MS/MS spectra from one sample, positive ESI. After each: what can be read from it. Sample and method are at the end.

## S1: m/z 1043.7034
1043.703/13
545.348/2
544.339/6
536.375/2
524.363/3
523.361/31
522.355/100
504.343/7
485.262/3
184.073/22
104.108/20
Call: Ion formula C52H105N2O14P2+; adduct and structure open. Much of the strong signal is not assigned to this ion. Retention time: 7.2 min.

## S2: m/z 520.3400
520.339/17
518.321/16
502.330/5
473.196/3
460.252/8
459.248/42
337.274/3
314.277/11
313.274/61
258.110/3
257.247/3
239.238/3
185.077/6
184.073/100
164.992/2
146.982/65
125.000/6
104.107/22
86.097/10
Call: A weak lead: LPC 18:2, C26H50NO7P, [M+H]+. Retention time: 6.9 min.

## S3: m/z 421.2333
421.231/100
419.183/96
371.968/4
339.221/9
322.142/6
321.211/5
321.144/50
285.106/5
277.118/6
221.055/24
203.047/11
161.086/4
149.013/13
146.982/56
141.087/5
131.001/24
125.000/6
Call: [M+Na]+ of C18H39O7P, probably Tri(butoxyethyl)phosphate, CCCCOCCOP(=O)(OCCOCCCC)OCCOCCCC. Class: Organic phosphoric acids and derivatives. Retention time: 7.4 min.
Candidates for C18H39O7P [M+Na]+, with the chance of each: Tri(butoxyethyl)phosphate, CCCCOCCOP(=O)(OCCOCCCC)OCCOCCCC 89%; something else 11%

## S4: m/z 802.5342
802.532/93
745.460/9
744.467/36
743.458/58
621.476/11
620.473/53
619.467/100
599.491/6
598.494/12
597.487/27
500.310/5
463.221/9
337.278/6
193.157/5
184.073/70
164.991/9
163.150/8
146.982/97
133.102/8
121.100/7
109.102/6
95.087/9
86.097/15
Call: Ion C44H78NNaO8P+, likely [M+Na]+ of C44H78NO8P; structure open. Class: Glycerophospholipids. A better scan would help confirm this. Retention time: 8.0 min.

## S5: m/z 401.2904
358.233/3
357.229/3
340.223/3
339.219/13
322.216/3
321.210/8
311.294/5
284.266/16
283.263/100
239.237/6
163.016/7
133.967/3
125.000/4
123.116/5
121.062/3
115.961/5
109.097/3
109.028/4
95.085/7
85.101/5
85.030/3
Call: Ion C22H41O6+, likely [M+H]+ of C22H40O6; structure open. Retention time: 7.5 min.
Candidates, with the chance of each: 4-(2-hexadecanoyloxyethoxy)-4-oxobutanoic acid, CCCCCCCCCCCCCCCC(=O)OCCOC(=O)CCC(=O)O as [M+H]+ 31%; CCCCCCCCCCCCCCCC(=O)OCC1OC(O)C(O)C(O)C1O as [M+H-H2O]+ 3%; something else 66%

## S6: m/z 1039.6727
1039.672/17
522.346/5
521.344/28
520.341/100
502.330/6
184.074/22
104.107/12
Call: Ion formula probably C52H101N2O14P2+. Much of the strong signal is not assigned to this ion. Retention time: 6.8 min.

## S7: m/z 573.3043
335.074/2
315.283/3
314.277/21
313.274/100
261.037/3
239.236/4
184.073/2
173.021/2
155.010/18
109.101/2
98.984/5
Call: Likely the lipid LPI 16:0 (C25H49O12P, [M+H]+). Retention time: 6.8 min.

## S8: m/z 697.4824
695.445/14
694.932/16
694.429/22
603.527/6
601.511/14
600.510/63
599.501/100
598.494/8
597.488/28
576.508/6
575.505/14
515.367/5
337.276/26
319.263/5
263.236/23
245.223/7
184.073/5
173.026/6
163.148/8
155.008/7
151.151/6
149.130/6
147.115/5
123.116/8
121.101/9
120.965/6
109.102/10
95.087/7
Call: Ion formula probably C39H70O8P+. Retention time: 8.3 min.

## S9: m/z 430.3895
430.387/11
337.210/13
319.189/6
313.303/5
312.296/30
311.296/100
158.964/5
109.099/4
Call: Ion formula C25H52NO4+; adduct and structure open. A better scan would help confirm this. Retention time: 8.2 min.

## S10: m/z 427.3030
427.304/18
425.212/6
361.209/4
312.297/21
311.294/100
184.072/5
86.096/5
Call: Ion formula C22H44NaO6+; adduct and structure open. This ion alone may not settle the call. Retention time: 8.2 min.

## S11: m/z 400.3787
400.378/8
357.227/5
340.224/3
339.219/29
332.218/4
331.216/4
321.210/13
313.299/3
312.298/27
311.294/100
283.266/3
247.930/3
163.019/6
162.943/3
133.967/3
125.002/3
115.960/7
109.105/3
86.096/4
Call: Ion formula C24H50NO3+; adduct and structure open. A better scan would help confirm this. Retention time: 8.5 min.

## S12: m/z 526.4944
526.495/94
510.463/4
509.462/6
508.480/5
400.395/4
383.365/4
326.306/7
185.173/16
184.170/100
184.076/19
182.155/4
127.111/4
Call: Ion formula probably C31H64N3O3+. Retention time: 7.9 min.
Candidates for C31H63N3O3 [M+H]+, with the chance of each: CCCCCCCC(=O)NCCCNCCCCNC(=O)CCCCCCCCCCCCCCCO (in silico) 6%; CCCCCCCCCCCCCC(O)CC(=O)NCCCCNCCCNC(=O)CCCCCCC (in silico) 4%; something else 90%

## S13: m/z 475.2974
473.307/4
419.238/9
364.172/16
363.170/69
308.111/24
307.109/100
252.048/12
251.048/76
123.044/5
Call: Ion C28H44O4P+, likely [M+H]+ of C28H43O4P; structure open. Retention time: 8.4 min.

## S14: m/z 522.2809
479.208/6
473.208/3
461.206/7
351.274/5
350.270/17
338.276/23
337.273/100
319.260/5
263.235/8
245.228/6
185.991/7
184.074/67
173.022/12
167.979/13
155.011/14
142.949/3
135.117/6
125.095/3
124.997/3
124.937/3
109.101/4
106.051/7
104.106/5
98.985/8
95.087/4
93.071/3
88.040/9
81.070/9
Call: A weak lead: LPS 18:2, C24H44NO9P, [M+H]+. Retention time: 6.7 min.

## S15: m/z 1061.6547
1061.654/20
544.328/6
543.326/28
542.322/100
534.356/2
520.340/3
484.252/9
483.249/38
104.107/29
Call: Ion formula probably C52H100N2NaO14P2+. Much of the strong signal is not assigned to this ion. Retention time: 6.9 min.

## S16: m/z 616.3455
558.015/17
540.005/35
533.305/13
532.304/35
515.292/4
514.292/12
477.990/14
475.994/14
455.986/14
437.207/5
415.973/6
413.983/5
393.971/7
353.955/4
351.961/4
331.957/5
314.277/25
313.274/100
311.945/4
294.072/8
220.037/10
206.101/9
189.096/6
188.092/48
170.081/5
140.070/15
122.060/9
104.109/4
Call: Ion C27H55NO12P+, likely [M+H]+ of C27H54NO12P; structure open. Class: Glycerophospholipids. A better scan would help confirm this. Retention time: 6.9 min.
Candidates for C27H54NO12P [M+H]+, with the chance of each: CCCCCCCCCCCCCCCC(=O)OCC(O)COP(=O)(O)OCCNCC1(O)OCC(O)C(O)C1O 26%; CCCCCCCCCCCCCCCC(=O)OC(CO)COP(=O)(O)OCCNCC1(O)OCC(O)C(O)C1O 17%; something else 57%

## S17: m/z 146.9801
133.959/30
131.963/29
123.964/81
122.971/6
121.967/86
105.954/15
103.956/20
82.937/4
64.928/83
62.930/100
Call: Reads as inorganic or metal-containing ion. Retention time: 8.5 min.

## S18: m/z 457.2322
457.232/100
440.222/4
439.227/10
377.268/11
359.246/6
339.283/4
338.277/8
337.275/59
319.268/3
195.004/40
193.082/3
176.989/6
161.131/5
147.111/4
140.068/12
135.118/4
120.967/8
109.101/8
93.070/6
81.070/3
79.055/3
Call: Ion formula C21H39NaO7P+; adduct and structure open. Retention time: 7.2 min.

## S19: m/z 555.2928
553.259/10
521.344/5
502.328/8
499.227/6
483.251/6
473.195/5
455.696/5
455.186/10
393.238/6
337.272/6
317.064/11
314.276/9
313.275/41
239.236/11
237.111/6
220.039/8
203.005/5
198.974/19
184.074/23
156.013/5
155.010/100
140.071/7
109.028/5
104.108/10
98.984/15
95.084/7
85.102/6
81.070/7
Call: A weak lead: LPI 16:0, C25H49O12P, [M+H-H2O]+. Retention time: 6.8 min.

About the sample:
Source given for the study: food metagenome
Acquired on: maXis
Preparation in this study: Ethanol extraction; C18 reversed-phase UPLC with Bruker maXis Impact QTOF mass spectrometry.
This injection: method: C18 RP-UPLC, Bruker maXis Impact QTOF; material: food; extract: ethanol
Data set: ONR - Human Diet - QTOF
